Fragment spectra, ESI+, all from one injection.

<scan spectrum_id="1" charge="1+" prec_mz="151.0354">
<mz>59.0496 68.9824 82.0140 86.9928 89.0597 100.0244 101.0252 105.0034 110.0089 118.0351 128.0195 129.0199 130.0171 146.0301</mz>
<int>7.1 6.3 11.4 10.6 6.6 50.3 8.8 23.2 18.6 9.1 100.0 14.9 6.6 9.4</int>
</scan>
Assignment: Likely magnesium adduct ion: MgC5H7N2O2+. (p = 0.79). Retention time: 0.7 min.

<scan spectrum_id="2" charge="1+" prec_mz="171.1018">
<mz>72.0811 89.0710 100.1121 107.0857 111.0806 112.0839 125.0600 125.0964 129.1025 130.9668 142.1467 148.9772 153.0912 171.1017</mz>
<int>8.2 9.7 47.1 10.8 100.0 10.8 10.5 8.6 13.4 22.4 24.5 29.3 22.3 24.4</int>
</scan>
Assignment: Mass differences fit H2O to 153.0912, C2H6O to 125.0600, C2H4O2 to 111.0806, CH2O2 + H2O to 107.0857. Small ions: 129.1025 C6H13N2O+, 125.0964 C8H13O+, 125.0600 C7H9O2+, 111.0806 C7H11O+, 107.0857 C8H11+. Retention time: 0.7 min.

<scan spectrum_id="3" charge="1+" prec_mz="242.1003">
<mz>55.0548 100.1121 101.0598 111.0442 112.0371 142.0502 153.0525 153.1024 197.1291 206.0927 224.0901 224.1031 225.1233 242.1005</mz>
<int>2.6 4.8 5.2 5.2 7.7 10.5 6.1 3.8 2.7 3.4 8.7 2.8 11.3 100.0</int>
<ion>"C4H7+" "C6H14N+" "C5H9O2+" "C6H7O2+" "C3H7NNaO2+" "C6H8NO3+" "C6H10NaO3+" "" "" "" "C9H15NNaO4+" "" "" "C9H17NNaO5+ (precursor)"</ion>
</scan>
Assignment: Ion formula C9H17NNaO5+; adduct and structure open. This scan alone may not settle the call. (p = 0.93). Retention time: 0.6 min.

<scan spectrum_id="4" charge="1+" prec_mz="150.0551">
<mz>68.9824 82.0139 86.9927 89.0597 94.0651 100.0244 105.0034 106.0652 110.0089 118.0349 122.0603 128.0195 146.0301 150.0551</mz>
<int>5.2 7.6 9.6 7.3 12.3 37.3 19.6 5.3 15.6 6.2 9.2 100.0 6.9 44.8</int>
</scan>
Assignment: Ion formula probably C8H8NO2+. Much of the strong signal is not assigned to this ion. Retention time: 0.6 min.

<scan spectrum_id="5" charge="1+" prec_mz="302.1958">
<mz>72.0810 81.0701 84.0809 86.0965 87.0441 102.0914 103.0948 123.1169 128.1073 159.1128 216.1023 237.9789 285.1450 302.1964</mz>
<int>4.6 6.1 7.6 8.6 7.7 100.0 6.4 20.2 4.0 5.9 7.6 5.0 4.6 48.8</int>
<ion>"C4H10N+" "C6H9+" "C5H10N+" "C5H12N+" "C4H7O2+" "C5H12NO+" "" "C9H15+" "" "" "" "" "" "C15H28NO5+ (precursor)"</ion>
</scan>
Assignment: [M+H]+ of C15H27NO5; best candidate, uncertain: CC1(C)CC(OC(=O)CCC(=O)O)CC(C)(C)N1CCO. (p = 0.61). Retention time: 0.8 min.
Chance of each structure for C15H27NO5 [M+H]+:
- CC1(C)CC(OC(=O)CCC(=O)O)CC(C)(C)N1CCO: 61%
- CC1(C)CC(O)CC(C)(C)N1CCOC(=O)CCC(=O)O: 5%
- CCON1C(C)(C)CC(OC(=O)CCC(=O)O)CC1(C)C: 4%
- CC(O)N1C(C)(C)CC(OC(=O)CCC(=O)O)CC1(C)C: 3%
- something else: 27%

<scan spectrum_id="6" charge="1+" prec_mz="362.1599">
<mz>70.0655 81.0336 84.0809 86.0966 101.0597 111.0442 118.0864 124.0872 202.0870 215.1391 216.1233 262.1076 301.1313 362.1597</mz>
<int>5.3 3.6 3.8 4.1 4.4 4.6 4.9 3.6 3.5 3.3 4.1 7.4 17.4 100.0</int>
<ion>"C4H8N+" "C5H5O+" "C5H10N+" "C5H12N+" "C5H9O2+" "C6H7O2+" "C5H12NO2+" "" "C12H12NO2+" "" "C10H18NO4+" "C14H16NO4+" "C17H19NO4+•" "C19H24NO6+ (precursor)"</ion>
</scan>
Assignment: Ion formula probably C19H24NO6+. (p = 0.59). Retention time: 0.5 min.
Chance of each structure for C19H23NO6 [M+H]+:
- O=C(O)CC1CC2c3cc(NC(=O)CC4CC4)ccc3OC2C(CO)O1: 31%
- something else: 69%

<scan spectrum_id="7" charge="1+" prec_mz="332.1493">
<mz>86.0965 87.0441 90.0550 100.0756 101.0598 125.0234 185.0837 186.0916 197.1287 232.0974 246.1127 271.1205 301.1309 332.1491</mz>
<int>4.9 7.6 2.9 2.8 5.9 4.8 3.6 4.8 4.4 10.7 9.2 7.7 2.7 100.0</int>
<ion>"C5H12N+" "C4H7O2+" "C3H8NO2+" "C5H10NO+" "C5H9O2+" "C6H5O3+" "C12H11NO+•" "C12H12NO+" "" "C13H14NO3+" "C14H16NO3+" "C16H17NO3+•" "C17H19NO4+•" "C18H22NO5+ (precursor)"</ion>
</scan>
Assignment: C18H22NO5+; most likely C18H21NO5 as [M+H]+. No structure assigned. (p = 0.79). Retention time: 0.6 min.

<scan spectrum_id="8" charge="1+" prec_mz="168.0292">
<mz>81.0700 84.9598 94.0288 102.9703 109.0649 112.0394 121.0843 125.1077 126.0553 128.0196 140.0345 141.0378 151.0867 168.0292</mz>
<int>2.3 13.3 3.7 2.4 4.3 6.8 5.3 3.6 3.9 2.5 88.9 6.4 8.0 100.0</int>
<ion>"" "" "C5H4NO+" "" "" "C5H6NO2+" "" "" "" "" "C6H6NO3+" "" "" "C7H6NO4+ (precursor)"</ion>
</scan>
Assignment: Ion formula C7H6NO4+; adduct and structure open. This scan alone may not settle the call. (p = 0.98). Retention time: 0.6 min.
Chance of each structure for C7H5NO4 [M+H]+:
- 2,6-Pyridinedicarboxylic acid, O=C(O)c1cccc(C(=O)O)n1: 11%
- something else: 89%

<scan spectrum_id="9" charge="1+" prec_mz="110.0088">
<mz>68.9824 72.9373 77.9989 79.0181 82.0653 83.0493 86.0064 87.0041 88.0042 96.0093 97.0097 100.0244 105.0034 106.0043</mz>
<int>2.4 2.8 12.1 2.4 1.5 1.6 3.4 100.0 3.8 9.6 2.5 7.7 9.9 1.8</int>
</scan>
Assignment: Likely magnesium adduct ion: MgC3H4NO2+. (p = 0.94). Retention time: 0.7 min.

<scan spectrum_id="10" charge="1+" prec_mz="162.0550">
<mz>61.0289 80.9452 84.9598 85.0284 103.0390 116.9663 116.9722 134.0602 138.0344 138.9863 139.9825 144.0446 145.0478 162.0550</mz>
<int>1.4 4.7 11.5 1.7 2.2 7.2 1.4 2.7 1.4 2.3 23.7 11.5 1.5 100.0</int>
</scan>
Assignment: Ion formula probably C9H8NO2+. Retention time: 0.7 min.

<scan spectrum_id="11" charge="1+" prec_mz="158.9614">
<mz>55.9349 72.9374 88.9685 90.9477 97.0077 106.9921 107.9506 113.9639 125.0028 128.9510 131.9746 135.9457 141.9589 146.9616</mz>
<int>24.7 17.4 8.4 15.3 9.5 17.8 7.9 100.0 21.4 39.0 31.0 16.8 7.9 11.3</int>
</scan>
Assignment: Likely inorganic or metal-containing ion. (p = 0.80). Retention time: 0.7 min.

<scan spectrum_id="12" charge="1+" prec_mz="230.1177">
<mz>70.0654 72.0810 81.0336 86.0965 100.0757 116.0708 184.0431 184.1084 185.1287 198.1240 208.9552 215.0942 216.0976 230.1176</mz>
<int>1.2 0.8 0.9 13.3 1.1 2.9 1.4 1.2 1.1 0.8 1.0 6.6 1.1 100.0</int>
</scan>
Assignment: Ion formula C14H16NO2+; adduct and structure open. Retention time: 0.7 min.

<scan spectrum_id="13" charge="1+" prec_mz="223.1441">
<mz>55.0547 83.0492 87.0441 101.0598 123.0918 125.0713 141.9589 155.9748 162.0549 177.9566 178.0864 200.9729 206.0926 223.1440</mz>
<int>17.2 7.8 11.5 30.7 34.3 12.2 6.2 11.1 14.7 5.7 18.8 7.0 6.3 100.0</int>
<ion>"C4H7+" "C5H7O+" "C4H7O2+" "C5H9O2+" "C7H11N2+" "C6H9N2O+" "" "" "" "" "C10H12NO2+" "" "" "C12H19N2O2+ (precursor)"</ion>
</scan>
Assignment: Ion formula probably C12H19N2O2+. (p = 0.87). Retention time: 0.6 min.

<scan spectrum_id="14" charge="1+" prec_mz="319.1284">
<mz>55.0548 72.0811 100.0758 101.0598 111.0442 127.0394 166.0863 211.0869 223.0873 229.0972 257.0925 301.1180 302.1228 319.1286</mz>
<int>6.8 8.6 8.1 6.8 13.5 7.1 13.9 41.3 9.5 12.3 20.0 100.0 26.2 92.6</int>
<ion>"C4H7+" "C4H10N+" "C5H10NO+" "C5H9O2+" "C6H7O2+" "C6H7O3+" "C9H12NO2+" "C13H11N2O+" "C14H11N2O+" "C13H13N2O2+" "C14H13N2O3+" "C16H17N2O4+" "" "C16H19N2O5+ (precursor)"</ion>
</scan>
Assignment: C16H19N2O5+; most likely C16H18N2O5 as [M+H]+. No structure assigned. This scan alone may not settle the call. (p = 0.73). Retention time: 0.7 min.
Chance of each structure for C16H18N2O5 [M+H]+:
- 1-(9H-pyrido[3,4-b]indol-1-yl)pentane-1,2,3,4,5-pentol, OCC(O)C(O)C(O)C(O)c1nccc2c1[nH]c1ccccc12 (in silico): 8%
- OCc1cc2c([nH]c3ccccc32)c(C(O)C(O)C(O)CO)n1: 4%
- 1-(1H-perimidin-2-yl)pentane-1,2,3,4,5-pentol, OCC(O)C(O)C(O)C(O)C1=Nc2cccc3cccc(c23)N1: 3%
- something else: 85%

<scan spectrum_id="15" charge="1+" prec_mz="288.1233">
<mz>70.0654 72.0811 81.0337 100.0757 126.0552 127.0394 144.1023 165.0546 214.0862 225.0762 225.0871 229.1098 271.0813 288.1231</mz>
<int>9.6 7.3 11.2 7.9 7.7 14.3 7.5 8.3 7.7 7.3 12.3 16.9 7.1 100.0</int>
<ion>"C4H8N+" "C4H10N+" "C5H5O+" "C5H10NO+" "C6H8NO2+" "C6H7O3+" "" "C9H9O3+" "C13H12NO2+" "" "" "C14H15NO2+•" "" "C16H18NO4+ (precursor)"</ion>
</scan>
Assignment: Ion formula probably C16H18NO4+. (p = 0.68). Retention time: 0.6 min.

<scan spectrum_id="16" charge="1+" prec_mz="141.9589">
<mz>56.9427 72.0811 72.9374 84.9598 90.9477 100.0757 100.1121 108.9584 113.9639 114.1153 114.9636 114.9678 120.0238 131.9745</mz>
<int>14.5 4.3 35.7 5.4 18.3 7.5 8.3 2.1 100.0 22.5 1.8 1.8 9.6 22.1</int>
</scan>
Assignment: Likely inorganic or metal-containing ion. (p = 0.80). Retention time: 0.6 min.

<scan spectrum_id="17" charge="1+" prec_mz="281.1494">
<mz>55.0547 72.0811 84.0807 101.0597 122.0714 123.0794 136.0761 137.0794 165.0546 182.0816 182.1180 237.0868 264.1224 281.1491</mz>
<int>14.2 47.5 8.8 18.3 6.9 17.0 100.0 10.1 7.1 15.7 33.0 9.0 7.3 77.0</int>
<ion>"C4H7+" "C4H10N+" "C5H10N+" "C5H9O2+" "" "" "C8H10NO+" "" "C9H9O3+" "C9H12NO3+" "C10H16NO2+" "C11H13N2O4+" "C14H18NO4+" "C14H21N2O4+ (precursor)"</ion>
</scan>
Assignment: [M+H]+ of C14H20N2O4; a weak lead is Val-Tyr, CC(C)C(N)C(=O)NC(Cc1ccc(O)cc1)C(=O)O or something close to it. Likely class: Carboxylic acids and derivatives. (p = 0.70). Retention time: 0.6 min.
Chance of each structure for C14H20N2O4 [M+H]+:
- Val-Tyr, CC(C)C(N)C(=O)NC(Cc1ccc(O)cc1)C(=O)O: 11%
- something else: 89%

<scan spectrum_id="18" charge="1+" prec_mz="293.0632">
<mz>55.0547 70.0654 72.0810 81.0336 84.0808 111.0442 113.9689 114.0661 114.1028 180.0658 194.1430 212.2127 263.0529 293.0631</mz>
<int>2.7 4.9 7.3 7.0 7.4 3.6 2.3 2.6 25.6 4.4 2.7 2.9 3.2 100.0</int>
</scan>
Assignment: Mass differences fit CH2O to 263.0529. Small ions: 114.1028 C5H12N3+, 114.0661 C4H8N3O+, 111.0442 C6H7O2+, 84.0808 C5H10N+, 81.0336 C5H5O+, 72.0810 C4H10N+, 70.0654 C4H8N+, 55.0547 C4H7+. Commonly read as 84.0808 (lysine or pipecolate immonium), 70.0654 (proline immonium), though other structures fit. Retention time: 0.6 min.

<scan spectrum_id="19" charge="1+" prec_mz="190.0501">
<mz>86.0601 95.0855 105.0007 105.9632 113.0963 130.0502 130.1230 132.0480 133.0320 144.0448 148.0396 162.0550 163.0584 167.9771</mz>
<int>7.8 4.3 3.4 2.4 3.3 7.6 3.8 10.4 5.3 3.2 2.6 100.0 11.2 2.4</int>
<ion>"" "" "" "" "" "" "" "" "" "" "" "C9H8NO2+" "" ""</ion>
</scan>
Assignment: [M+H]+ of C10H7NO3; best candidate, uncertain: Kynurenic acid, O=C(O)c1cc(=O)c2ccccc2[nH]1. Likely class: Quinolines and derivatives. (p = 0.55). Retention time: 0.8 min.
Chance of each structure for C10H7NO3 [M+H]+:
- Kynurenic acid, O=C(O)c1cc(=O)c2ccccc2[nH]1: 55%
- 8-hydroxy-2-quinolinecarboxylic acid, O=C(O)c1ccc2cccc(O)c2n1: 5%
- something else: 40%

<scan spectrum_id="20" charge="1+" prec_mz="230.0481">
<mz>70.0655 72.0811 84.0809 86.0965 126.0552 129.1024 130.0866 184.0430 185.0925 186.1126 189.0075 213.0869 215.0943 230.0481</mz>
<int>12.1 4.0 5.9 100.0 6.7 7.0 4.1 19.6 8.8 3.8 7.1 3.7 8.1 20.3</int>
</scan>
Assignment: Ion formula C9H12NO4S+; adduct and structure open. This scan alone may not settle the call. Retention time: 0.6 min.

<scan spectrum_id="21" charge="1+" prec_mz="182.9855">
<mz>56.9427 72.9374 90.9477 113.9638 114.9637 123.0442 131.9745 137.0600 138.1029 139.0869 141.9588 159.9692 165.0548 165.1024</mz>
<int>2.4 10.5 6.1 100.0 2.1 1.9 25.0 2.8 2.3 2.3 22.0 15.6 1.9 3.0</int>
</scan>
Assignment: Likely inorganic or metal-containing ion. (p = 0.80). Retention time: 0.5 min.

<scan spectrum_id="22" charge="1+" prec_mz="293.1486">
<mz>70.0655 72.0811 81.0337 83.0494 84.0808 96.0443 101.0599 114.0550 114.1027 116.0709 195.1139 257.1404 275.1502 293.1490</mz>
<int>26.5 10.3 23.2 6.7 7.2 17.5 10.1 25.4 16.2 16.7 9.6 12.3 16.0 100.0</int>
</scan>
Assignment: Small ions: 116.0709 C5H10NO2+, 114.1027 C5H12N3+, 114.0550 C5H8NO2+, 101.0599 C5H9O2+, 96.0443 C5H6NO+, 84.0808 C5H10N+, 83.0494 C5H7O+, 81.0337 C5H5O+, 72.0811 C4H10N+, 70.0655 C4H8N+. Commonly read as 84.0808 (lysine or pipecolate immonium), 70.0655 (proline immonium), though other structures fit. Retention time: 0.8 min.

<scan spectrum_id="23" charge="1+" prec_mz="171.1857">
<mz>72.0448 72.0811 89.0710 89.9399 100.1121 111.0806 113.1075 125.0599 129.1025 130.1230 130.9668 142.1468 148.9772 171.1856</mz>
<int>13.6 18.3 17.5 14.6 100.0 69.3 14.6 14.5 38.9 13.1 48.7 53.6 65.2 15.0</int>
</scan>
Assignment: C10H23N2+; most likely C10H22N2 as [M+H]+. No structure assigned. Much of the strong signal is not assigned to this ion. Retention time: 0.7 min.

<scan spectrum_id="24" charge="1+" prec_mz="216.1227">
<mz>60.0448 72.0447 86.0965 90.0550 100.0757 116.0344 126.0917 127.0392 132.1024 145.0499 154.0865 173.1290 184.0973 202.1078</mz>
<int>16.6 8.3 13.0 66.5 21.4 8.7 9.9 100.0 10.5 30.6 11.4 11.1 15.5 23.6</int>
<ion>"C2H6NO+" "C3H6NO+" "C5H12N+" "C3H8NO2+" "C5H10NO+" "C4H6NO3+" "C7H12NO+" "C6H7O3+" "C6H14NO2+" "C6H9O4+" "C8H12NO2+" "" "C9H14NO3+" "C9H16NO4+"</ion>
</scan>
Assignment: Ion formula probably C10H18NO4+. (p = 0.85). Retention time: 0.7 min.

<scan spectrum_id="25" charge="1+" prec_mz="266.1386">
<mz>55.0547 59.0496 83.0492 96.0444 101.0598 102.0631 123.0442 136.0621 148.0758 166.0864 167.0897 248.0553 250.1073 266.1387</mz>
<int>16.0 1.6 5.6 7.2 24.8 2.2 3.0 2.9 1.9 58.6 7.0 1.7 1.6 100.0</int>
<ion>"C4H7+" "" "C5H7O+" "C5H6NO+" "C5H9O2+" "" "C7H7O2+" "" "" "C9H12NO2+" "" "" "" "C14H20NO4+ (precursor)"</ion>
</scan>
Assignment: Ion formula probably C14H20NO4+. (p = 0.83). Retention time: 0.7 min.

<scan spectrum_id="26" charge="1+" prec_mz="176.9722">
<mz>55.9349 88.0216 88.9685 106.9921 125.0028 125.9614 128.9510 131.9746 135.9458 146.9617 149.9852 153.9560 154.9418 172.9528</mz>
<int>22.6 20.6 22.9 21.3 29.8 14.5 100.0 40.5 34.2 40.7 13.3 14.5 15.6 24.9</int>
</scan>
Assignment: Likely inorganic or metal-containing ion. (p = 0.80). Retention time: 0.8 min.

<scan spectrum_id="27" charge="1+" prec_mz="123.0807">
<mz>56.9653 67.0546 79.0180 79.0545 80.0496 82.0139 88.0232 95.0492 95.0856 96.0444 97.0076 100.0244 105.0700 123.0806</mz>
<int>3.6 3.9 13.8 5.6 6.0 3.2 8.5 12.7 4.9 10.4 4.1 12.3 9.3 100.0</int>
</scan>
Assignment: C8H11O+; most likely C8H10O as [M+H]+. No structure assigned. Retention time: 0.7 min.

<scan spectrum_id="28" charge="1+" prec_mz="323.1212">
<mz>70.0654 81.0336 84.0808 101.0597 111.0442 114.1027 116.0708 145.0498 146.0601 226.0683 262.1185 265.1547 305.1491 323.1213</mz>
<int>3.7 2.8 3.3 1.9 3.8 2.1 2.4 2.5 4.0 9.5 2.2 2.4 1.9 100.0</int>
<ion>"C4H8N+" "C5H5O+" "C5H10N+" "C5H9O2+" "C6H7O2+" "" "C5H10NO2+" "C6H9O4+" "C9H8NO+" "C8H13NNaO5+" "" "" "" "C13H20N2NaO6+ (precursor)"</ion>
</scan>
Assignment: Ion formula probably C13H20N2NaO6+. Another ion of the same compound would help confirm this. (p = 0.53). Retention time: 0.6 min.

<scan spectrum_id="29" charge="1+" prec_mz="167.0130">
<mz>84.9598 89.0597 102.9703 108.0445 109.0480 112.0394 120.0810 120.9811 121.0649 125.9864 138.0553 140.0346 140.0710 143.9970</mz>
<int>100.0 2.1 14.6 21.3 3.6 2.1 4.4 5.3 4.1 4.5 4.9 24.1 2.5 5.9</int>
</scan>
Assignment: Likely calcium adduct ion: CaC5H7N2O2+. (p = 0.86). Retention time: 0.7 min.
